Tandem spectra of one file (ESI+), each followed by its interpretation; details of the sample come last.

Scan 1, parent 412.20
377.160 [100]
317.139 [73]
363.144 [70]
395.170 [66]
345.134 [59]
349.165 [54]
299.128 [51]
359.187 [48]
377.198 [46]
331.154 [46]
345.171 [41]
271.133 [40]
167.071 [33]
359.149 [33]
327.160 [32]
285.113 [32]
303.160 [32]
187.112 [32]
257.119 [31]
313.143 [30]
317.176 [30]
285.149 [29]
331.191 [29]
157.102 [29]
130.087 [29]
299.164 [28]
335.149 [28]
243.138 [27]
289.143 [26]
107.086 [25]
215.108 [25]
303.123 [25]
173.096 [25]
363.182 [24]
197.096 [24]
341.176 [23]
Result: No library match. Formula: undetermined. Fragments with one fitting formula: 167.071 C9H11O3+, 130.087 C6H12NO2+, 107.086 C8H11+. Elutes at 414 s.

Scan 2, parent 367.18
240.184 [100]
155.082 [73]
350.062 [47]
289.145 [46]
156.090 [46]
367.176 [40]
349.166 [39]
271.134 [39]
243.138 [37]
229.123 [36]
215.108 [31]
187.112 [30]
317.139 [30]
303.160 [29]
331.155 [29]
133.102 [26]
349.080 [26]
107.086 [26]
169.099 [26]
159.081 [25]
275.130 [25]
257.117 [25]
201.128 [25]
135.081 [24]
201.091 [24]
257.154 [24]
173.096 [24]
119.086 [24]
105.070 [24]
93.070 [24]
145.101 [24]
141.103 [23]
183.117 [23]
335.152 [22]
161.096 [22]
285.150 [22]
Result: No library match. Formula: undetermined. Fragments with one fitting formula: 155.082 C7H11N2O2+, 145.101 C11H13+, 141.103 C7H13N2O+, 135.081 C9H11O+, 133.102 C10H13+, 119.086 C9H11+, 107.086 C8H11+, 105.070 C8H9+, 93.070 C7H9+. Elutes at 410 s.

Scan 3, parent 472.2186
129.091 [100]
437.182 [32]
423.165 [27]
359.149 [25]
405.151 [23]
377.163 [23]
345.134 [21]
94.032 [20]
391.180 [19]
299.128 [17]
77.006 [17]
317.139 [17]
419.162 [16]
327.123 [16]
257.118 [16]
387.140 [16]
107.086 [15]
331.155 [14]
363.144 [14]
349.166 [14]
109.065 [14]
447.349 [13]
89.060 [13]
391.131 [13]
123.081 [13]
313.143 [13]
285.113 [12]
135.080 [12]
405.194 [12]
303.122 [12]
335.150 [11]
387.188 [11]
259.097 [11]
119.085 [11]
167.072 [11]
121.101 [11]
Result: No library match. Formula: undetermined. Fragments with one fitting formula: 135.080 C9H11O+, 129.091 C7H13O2+, 123.081 C8H11O+, 121.101 C9H13+, 119.085 C9H11+, 109.065 C7H9O+, 107.086 C8H11+, 89.060 C4H9O2+. Elutes at 403 s.

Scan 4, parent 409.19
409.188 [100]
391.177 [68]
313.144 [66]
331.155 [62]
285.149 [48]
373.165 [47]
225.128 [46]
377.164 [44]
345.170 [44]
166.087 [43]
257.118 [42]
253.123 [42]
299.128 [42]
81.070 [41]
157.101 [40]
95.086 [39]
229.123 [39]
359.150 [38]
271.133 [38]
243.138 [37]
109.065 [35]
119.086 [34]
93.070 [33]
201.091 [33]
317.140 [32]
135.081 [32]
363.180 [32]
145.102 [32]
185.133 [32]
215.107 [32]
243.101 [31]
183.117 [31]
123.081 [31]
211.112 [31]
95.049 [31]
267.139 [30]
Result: Likely calcium adduct ion: CaC17H36NO5Cl+. Elutes at 403 s.

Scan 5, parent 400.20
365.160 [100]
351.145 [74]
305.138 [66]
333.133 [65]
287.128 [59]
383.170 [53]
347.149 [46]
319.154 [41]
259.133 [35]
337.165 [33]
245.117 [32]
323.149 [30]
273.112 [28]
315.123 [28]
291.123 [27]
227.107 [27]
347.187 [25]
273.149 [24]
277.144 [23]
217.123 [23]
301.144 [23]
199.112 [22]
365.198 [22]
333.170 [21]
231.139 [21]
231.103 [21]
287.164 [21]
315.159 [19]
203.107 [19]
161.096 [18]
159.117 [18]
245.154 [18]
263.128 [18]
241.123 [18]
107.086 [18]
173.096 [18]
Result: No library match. Formula: undetermined. Fragments with one fitting formula: 159.117 C12H15+, 107.086 C8H11+. Elutes at 394 s.

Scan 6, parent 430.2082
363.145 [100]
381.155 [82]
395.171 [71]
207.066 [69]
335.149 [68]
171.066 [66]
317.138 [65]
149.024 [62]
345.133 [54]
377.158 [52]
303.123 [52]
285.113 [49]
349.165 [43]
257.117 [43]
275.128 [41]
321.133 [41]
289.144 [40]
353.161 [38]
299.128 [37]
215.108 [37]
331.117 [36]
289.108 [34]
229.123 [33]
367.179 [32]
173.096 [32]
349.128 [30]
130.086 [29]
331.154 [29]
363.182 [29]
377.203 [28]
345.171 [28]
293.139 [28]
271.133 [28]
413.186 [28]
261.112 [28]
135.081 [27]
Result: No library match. Formula: undetermined. Fragments with one fitting formula: 135.081 C9H11O+, 130.086 C6H12NO2+. Elutes at 396 s.

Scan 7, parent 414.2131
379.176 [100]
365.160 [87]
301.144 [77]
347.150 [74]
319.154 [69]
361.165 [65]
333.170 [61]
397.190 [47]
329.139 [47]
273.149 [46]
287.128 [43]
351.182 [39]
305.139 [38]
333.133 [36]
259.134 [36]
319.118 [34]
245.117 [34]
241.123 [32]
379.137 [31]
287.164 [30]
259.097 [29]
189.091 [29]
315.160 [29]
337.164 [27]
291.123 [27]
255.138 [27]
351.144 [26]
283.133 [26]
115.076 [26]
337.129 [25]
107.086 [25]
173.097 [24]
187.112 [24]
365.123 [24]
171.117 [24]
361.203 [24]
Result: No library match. Formula: undetermined. Fragments with one fitting formula: 171.117 C13H15+, 115.076 C6H11O2+, 107.086 C8H11+. Elutes at 409 s.

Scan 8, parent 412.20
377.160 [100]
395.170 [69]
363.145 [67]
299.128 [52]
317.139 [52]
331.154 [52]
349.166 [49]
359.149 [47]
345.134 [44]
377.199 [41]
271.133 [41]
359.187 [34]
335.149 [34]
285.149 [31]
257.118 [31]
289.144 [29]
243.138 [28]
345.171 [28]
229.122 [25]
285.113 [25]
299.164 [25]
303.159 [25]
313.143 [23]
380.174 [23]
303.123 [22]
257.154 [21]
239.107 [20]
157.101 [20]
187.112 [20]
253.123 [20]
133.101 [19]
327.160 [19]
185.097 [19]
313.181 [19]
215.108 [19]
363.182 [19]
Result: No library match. Formula: undetermined. Fragments with one fitting formula: 157.101 C12H13+, 133.101 C10H13+. Elutes at 394 s.

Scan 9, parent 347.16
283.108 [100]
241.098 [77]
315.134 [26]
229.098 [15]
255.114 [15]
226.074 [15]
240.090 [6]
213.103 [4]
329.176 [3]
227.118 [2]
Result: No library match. Formula: undetermined. Elutes at 413 s.

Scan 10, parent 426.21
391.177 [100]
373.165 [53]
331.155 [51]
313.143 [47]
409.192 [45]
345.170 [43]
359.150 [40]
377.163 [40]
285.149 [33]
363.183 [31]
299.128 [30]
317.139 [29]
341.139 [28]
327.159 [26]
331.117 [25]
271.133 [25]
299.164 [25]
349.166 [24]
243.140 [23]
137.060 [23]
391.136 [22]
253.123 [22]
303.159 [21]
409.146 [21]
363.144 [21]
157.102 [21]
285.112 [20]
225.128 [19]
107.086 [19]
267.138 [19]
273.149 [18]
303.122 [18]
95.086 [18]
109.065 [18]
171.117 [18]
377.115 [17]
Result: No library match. Formula: undetermined. Fragments with one fitting formula: 171.117 C13H15+, 157.102 C12H13+, 109.065 C7H9O+, 107.086 C8H11+, 95.086 C7H11+. Elutes at 395 s.

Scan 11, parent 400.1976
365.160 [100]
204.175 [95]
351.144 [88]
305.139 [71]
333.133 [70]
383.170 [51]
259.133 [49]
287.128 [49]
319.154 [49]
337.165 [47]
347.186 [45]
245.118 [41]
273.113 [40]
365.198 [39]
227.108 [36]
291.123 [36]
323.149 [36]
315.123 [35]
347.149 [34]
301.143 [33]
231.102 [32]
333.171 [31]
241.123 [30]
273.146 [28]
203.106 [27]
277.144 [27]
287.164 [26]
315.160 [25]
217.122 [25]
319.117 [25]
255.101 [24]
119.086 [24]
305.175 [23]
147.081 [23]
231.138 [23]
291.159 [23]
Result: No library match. Formula: undetermined. Fragments with one fitting formula: 119.086 C9H11+. Elutes at 408 s.

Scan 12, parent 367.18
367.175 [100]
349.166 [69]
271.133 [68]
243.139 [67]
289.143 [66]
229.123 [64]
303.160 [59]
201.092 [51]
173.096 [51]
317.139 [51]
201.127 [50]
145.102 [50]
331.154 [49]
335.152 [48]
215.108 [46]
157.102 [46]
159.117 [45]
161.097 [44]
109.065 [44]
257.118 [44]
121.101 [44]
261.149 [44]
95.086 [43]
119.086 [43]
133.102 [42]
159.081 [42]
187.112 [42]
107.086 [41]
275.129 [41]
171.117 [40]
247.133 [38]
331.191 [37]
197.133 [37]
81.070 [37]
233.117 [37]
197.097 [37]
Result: Likely calcium adduct ion: CaC18H31O5+. Elutes at 402 s.

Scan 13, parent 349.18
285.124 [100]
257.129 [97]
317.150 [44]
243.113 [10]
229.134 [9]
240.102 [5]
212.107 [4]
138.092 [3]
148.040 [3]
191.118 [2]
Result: Reads as metal adduct ion. Elutes at 416 s.

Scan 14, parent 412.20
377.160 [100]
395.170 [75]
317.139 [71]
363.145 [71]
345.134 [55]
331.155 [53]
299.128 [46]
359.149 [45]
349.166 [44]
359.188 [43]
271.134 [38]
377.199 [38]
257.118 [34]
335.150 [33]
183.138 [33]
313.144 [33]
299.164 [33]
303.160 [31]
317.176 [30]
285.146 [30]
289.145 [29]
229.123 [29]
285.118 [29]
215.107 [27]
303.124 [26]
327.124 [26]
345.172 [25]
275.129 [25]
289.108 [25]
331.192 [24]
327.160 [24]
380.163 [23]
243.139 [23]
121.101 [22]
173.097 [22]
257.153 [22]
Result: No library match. Formula: undetermined. Fragments with one fitting formula: 121.101 C9H13+. Elutes at 402 s.

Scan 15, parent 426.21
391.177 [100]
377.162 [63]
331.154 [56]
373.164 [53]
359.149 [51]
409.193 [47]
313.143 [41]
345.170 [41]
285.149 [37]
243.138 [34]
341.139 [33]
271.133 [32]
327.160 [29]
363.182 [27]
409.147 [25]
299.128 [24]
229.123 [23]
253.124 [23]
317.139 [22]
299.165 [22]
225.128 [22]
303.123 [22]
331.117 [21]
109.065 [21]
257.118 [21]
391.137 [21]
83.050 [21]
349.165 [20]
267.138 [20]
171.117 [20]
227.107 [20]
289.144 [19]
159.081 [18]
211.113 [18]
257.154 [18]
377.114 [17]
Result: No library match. Formula: undetermined. Fragments with one fitting formula: 171.117 C13H15+, 109.065 C7H9O+, 83.050 C5H7O+. Elutes at 405 s.

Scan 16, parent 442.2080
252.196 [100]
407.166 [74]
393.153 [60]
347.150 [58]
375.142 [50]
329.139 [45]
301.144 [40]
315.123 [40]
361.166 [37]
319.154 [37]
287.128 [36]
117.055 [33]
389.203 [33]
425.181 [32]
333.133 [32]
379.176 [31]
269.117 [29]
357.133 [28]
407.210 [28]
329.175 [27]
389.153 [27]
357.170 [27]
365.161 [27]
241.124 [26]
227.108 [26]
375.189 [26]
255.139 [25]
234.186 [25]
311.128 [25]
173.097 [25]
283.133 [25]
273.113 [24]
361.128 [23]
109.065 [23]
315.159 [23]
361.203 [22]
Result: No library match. Formula: undetermined. Fragments with one fitting formula: 117.055 C5H9O3+, 109.065 C7H9O+. Elutes at 409 s.

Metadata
Source given for the study: environmental samples
Acquired on: Q Exactive
Study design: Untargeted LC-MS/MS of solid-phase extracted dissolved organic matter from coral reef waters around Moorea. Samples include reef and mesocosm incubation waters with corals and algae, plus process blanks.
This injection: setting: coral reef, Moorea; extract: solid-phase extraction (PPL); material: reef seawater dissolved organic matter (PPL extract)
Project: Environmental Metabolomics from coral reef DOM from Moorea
Tags: DOM, Coral Reef, Moorea, Diossolved Organic Matter, Environmental Metabolomics
